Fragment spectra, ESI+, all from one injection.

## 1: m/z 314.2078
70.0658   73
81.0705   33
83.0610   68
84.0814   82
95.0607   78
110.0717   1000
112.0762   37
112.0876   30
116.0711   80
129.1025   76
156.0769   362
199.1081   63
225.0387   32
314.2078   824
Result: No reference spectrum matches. Ranked ion formulas (unconfirmed): C15H28N3O4+ (88% of fragment height). By mass alone: 156.0769 C6H10N3O2+, 129.1025 C6H13N2O+, 116.0711 C5H10NO2+, 110.0717 C5H8N3+, 95.0607 C5H7N2+, 84.0814 C5H10N+, 83.0610 C4H7N2+, 70.0658 C4H8N+. Commonly read as 110.0717 (histidine immonium), though other structures fit. It comes off at 294 s.

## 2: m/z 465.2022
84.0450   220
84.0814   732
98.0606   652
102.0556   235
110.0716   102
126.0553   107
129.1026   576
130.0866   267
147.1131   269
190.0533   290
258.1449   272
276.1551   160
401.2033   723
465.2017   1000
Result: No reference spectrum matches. Formula: undetermined. By mass alone: 147.1131 C6H15N2O2+, 130.0866 C6H12NO2+, 129.1026 C6H13N2O+, 126.0553 C6H8NO2+, 110.0716 C5H8N3+, 102.0556 C4H8NO2+, 98.0606 C5H8NO+, 84.0814 C5H10N+, 84.0450 C4H6NO+. Commonly read as 84.0814 (lysine or pipecolate immonium), 84.0450 (glutamate or glutamine fragment), though other structures fit. It comes off at 301 s.

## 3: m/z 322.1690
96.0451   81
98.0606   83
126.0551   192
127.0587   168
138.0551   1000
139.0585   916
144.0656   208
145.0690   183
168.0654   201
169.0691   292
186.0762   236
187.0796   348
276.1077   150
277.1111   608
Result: Ion formula probably C13H25N2O7+. The selected precursor is its M+1 isotope peak. It comes off at 308 s.

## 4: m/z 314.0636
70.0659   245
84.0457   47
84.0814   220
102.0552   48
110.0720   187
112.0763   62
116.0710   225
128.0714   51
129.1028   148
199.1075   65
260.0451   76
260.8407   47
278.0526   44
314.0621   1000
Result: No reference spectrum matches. Formula: undetermined. By mass alone: 128.0714 C6H10NO2+, 116.0710 C5H10NO2+, 112.0763 C6H10NO+, 102.0552 C4H8NO2+, 84.0814 C5H10N+. Commonly read as 84.0814 (lysine or pipecolate immonium), though other structures fit. It comes off at 313 s.

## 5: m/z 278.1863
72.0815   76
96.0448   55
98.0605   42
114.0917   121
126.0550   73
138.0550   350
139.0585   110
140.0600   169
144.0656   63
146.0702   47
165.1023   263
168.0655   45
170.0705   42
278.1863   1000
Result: Ion formula probably C15H24N3O2+. Estimated probability 0.81. It comes off at 308 s.
Annotated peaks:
72.0815: C4H10N+
96.0448: C5H6NO+
98.0605: C5H8NO+
114.0917: C6H12NO+
126.0550: C6H8NO2+
138.0550: C7H8NO2+
165.1023: C9H13N2O+
278.1863: C15H24N3O2+ precursor

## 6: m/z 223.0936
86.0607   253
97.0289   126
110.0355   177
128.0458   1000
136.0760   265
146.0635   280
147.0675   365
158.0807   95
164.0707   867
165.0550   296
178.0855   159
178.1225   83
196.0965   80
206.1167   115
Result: Ion formula probably C8H11N6O2+. This ion alone may not settle the call. It comes off at 295 s.

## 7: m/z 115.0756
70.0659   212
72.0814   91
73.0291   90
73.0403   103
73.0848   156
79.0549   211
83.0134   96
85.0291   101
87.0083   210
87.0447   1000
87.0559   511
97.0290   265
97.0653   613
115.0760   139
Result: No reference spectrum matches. Formula: undetermined. Precursor loses H2O to 97.0653, C2H4 to 87.0447, 2 H2O to 79.0549. By mass alone: 97.0653 C6H9O+, 87.0559 C3H7N2O+, 87.0447 C4H7O2+, 85.0291 C4H5O2+, 73.0403 C2H5N2O+, 73.0291 C3H5O2+. It comes off at 289 s.

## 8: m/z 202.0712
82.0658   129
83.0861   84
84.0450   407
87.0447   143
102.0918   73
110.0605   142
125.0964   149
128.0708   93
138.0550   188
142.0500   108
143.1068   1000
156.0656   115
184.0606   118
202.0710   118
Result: Ion formula C8H12NO5+; adduct and structure open. Estimated probability 0.98. It comes off at 298 s.
Annotated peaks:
82.0658: C5H8N+
83.0861: C6H11+
84.0450: C4H6NO+
87.0447: C4H7O2+
102.0918: C5H12NO+
110.0605: C6H8NO+
128.0708: C6H10NO2+
138.0550: C7H8NO2+
142.0500: C6H8NO3+
156.0656: C7H10NO3+
184.0606: C8H10NO4+
202.0710: C8H12NO5+ precursor

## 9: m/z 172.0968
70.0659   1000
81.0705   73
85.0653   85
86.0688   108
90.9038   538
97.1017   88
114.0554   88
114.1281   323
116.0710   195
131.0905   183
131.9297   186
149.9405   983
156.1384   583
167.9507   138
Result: Likely formula C8H13NO3 ([M+H]+, ion C8H14NO3+). Some main peaks are unassigned, so the spectrum may be mixed. It comes off at 289 s.

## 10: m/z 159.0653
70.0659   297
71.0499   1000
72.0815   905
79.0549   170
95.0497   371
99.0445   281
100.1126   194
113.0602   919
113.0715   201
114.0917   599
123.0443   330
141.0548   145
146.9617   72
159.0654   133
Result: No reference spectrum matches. Formula: undetermined. Precursor loses 2 H2O to 123.0443, CH2O2 to 113.0602, C2H4O2 to 99.0445, CH2O2 + H2O to 95.0497. By mass alone: 141.0548 C7H9O3+, 113.0715 C5H9N2O+, 113.0602 C6H9O2+, 99.0445 C5H7O2+, 95.0497 C6H7O+, 79.0549 C6H7+. It comes off at 301 s.

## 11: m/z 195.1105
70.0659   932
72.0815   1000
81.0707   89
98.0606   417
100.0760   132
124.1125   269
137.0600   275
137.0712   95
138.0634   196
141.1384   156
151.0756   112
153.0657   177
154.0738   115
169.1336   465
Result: Likely formula C8H16N2O2 ([M+Na]+, ion C8H16N2NaO2+). This ion alone may not settle the call. Estimated probability 0.71. It comes off at 317 s.
Annotated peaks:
70.0659: C4H8N+
72.0815: C4H10N+
81.0707: C6H9+
98.0606: C5H8NO+
100.0760: C5H10NO+
124.1125: C8H14N+

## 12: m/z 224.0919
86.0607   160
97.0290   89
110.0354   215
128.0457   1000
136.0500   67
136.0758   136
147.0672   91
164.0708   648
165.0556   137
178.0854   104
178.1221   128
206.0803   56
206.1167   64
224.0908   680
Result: Ion formula C11H14NO4+; adduct and structure open. It comes off at 299 s.

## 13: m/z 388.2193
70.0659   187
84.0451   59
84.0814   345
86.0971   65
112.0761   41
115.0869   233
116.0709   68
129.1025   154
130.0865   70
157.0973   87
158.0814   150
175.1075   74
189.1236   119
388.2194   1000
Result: Ion formula probably C16H30N5O6+. Estimated probability 0.67. It comes off at 301 s.
Annotated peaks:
70.0659: C4H8N+
84.0451: C4H6NO+
84.0814: C5H10N+
86.0971: C5H12N+
112.0761: C6H10NO+
115.0869: C5H11N2O+
116.0709: C5H10NO2+
129.1025: C6H13N2O+
130.0865: C6H12NO2+
157.0973: C7H13N2O2+
158.0814: C7H12NO3+
175.1075: C7H15N2O3+
189.1236: C8H17N2O3+
388.2194: C16H30N5O6+ precursor

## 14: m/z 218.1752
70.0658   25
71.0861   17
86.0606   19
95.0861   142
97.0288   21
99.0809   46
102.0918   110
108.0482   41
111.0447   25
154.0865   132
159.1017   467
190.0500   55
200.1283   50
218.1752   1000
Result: Ion formula probably C11H24NO3+. Estimated probability 0.70. It comes off at 302 s.
Annotated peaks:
70.0658: C4H8N+
86.0606: C4H8NO+
95.0861: C7H11+
97.0288: C5H5O2+
99.0809: C6H11O+
102.0918: C5H12NO+
111.0447: C6H7O2+
159.1017: C8H15O3+
218.1752: C11H24NO3+ precursor

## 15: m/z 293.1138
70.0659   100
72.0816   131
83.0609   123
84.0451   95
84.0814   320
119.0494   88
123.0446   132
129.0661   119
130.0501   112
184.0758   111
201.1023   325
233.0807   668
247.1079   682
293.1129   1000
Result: Likely formula C14H16N2O5 ([M+H]+, ion C14H17N2O5+). Class: Carboxylic acids and derivatives. Estimated probability 0.78. It comes off at 307 s.
Annotated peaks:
70.0659: C4H8N+
72.0816: C4H10N+
83.0609: C4H7N2+
84.0451: C4H6NO+
84.0814: C5H10N+
119.0494: C8H7O+
123.0446: C7H7O2+
129.0661: C5H9N2O2+
130.0501: C5H8NO3+
184.0758: C12H10NO+
201.1023: C12H13N2O+
233.0807: C13H13O4+
247.1079: C13H15N2O3+
293.1129: C14H17N2O5+ precursor

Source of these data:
Source: Streptomyces pratensis
Acquired on: Q Exactive
Medium: SY
Extract: PBS
Genotype: wild type
Dataset: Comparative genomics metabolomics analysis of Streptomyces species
